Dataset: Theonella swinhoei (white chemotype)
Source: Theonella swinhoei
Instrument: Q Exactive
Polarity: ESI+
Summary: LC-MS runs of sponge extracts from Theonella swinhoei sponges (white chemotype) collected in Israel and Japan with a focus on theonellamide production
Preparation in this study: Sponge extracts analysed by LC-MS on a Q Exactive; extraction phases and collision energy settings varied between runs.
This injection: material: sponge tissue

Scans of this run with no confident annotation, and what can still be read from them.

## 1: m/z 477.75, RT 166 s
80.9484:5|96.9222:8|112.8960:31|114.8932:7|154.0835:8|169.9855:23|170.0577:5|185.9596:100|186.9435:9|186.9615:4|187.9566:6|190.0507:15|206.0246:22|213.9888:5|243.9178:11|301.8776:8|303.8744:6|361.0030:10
Reads as inorganic or metal-containing ion. (p = 0.80)

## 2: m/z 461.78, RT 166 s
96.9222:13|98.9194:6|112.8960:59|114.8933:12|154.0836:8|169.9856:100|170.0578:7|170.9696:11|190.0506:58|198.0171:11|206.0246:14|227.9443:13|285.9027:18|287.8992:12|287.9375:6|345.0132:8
Reads as inorganic or metal-containing ion. (p = 0.65)

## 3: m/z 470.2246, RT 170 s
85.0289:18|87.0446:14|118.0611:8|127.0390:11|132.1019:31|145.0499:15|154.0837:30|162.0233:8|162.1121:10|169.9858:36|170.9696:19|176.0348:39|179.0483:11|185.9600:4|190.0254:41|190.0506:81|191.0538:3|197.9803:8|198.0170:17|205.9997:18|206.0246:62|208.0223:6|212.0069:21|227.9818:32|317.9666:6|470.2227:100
Low-mass fragments fit 127.0390 C6H7O3+, 87.0446 C4H7O2+, 85.0289 C4H5O2+.

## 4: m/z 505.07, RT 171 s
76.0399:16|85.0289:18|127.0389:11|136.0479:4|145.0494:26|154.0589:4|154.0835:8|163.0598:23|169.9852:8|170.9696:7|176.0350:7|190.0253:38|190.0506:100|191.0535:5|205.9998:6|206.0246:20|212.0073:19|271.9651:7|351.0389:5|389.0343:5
Low-mass fragments fit 85.0289 C4H5O2+, 76.0399 C2H6NO2+.

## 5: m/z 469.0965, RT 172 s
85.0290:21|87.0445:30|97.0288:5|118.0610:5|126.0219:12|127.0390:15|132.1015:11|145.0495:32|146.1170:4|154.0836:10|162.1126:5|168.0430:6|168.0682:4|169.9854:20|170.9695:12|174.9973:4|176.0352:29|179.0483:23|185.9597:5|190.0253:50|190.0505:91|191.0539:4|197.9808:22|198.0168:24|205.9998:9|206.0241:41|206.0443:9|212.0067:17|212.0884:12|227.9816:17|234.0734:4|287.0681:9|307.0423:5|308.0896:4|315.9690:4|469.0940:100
Low-mass fragments fit 97.0288 C5H5O2+, 87.0445 C4H7O2+, 85.0290 C4H5O2+.

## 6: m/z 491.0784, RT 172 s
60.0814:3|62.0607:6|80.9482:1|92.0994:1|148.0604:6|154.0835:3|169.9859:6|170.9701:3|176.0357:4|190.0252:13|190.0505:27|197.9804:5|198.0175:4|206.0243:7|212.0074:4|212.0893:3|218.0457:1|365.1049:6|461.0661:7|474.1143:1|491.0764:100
Low-mass fragments fit 62.0607 C2H8NO+, 60.0814 C3H10N+.

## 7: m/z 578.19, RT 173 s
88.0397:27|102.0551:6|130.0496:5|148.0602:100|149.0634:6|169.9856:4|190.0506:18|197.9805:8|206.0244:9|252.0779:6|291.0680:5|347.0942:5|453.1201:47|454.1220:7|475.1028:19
Low-mass fragments fit 130.0496 C5H8NO3+, 102.0551 C4H8NO2+, 88.0397 C3H6NO2+.

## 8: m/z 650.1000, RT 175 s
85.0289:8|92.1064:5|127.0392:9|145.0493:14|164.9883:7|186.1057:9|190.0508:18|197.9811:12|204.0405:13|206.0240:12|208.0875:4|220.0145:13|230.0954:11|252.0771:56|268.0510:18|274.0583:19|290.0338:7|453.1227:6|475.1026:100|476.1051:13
Low-mass fragments fit 127.0392 C6H7O3+, 85.0289 C4H5O2+.

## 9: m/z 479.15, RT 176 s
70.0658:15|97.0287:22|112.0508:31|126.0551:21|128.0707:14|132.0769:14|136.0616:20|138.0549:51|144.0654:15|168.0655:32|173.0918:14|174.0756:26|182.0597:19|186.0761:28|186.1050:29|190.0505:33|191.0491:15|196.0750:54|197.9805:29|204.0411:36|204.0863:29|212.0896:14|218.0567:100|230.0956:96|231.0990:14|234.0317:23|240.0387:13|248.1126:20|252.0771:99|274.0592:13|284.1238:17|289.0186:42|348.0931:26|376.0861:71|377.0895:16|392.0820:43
Low-mass fragments fit 173.0918 C7H13N2O3+, 144.0654 C6H10NO3+, 128.0707 C6H10NO2+, 126.0551 C6H8NO2+, 112.0508 C4H6N3O+, 97.0287 C5H5O2+, 70.0658 C4H8N+.

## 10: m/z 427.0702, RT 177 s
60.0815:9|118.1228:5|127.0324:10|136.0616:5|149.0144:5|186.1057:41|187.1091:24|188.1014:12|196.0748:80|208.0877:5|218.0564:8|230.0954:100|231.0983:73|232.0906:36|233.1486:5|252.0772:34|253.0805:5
Low-mass fragments fit 118.1228 C6H16NO+, 60.0815 C3H10N+.

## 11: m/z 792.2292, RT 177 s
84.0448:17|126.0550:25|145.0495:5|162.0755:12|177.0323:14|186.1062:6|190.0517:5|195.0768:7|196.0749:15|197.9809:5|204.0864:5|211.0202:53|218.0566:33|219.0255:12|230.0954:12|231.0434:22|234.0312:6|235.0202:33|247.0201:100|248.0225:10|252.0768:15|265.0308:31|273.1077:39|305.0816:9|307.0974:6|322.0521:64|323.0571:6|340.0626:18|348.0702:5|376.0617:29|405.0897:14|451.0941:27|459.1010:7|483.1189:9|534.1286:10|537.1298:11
Low-mass fragments fit 126.0550 C6H8NO2+, 84.0448 C4H6NO+.

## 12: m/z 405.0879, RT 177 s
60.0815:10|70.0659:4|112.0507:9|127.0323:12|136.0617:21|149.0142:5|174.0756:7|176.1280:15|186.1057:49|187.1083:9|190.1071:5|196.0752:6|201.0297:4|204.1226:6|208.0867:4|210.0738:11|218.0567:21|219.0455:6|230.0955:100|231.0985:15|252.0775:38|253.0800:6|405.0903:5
Low-mass fragments fit 112.0507 C4H6N3O+, 60.0815 C3H10N+.

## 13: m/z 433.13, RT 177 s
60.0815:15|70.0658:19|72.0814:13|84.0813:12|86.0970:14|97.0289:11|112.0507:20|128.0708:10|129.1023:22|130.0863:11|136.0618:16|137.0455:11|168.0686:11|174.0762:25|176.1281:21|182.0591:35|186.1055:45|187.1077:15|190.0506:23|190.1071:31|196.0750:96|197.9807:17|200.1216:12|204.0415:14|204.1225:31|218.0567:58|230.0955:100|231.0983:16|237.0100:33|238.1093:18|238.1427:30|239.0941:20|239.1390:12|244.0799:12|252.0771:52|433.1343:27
Low-mass fragments fit 129.1023 C6H13N2O+, 128.0708 C6H10NO2+, 112.0507 C4H6N3O+, 97.0289 C5H5O2+, 86.0970 C5H12N+, 84.0813 C5H10N+, 72.0814 C4H10N+, 70.0658 C4H8N+, 60.0815 C3H10N+.

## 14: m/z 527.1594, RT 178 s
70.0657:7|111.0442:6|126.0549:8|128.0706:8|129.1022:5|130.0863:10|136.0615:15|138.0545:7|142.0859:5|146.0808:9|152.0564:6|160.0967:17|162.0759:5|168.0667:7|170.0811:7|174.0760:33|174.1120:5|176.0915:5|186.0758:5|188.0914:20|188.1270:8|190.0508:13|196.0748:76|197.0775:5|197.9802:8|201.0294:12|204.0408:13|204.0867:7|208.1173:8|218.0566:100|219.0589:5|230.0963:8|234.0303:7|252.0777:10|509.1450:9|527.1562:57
Low-mass fragments fit 168.0667 C8H10NO3+, 128.0706 C6H10NO2+, 111.0442 C6H7O2+, 70.0657 C4H8N+.

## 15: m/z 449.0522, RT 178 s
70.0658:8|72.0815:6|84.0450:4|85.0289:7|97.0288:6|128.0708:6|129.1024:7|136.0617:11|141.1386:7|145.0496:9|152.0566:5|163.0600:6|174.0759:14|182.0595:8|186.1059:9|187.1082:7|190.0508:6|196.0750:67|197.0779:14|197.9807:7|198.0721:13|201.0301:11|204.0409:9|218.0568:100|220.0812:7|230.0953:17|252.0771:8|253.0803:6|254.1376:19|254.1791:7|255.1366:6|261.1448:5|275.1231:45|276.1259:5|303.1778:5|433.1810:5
Low-mass fragments fit 141.1386 C8H17N2+, 129.1024 C6H13N2O+, 128.0708 C6H10NO2+, 97.0288 C5H5O2+, 85.0289 C4H5O2+, 72.0815 C4H10N+, 70.0658 C4H8N+.

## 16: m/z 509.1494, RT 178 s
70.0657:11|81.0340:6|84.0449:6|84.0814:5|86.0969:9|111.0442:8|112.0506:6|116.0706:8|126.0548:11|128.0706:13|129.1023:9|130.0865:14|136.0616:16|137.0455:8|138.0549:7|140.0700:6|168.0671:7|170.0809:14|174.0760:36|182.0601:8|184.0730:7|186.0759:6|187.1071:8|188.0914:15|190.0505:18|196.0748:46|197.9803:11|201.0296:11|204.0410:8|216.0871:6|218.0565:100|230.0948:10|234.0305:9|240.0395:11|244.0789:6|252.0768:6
Low-mass fragments fit 130.0865 C6H12NO2+, 129.1023 C6H13N2O+, 116.0706 C5H10NO2+, 112.0506 C4H6N3O+, 111.0442 C6H7O2+, 86.0969 C5H12N+, 84.0814 C5H10N+, 84.0449 C4H6NO+, 81.0340 C5H5O+, 70.0657 C4H8N+.
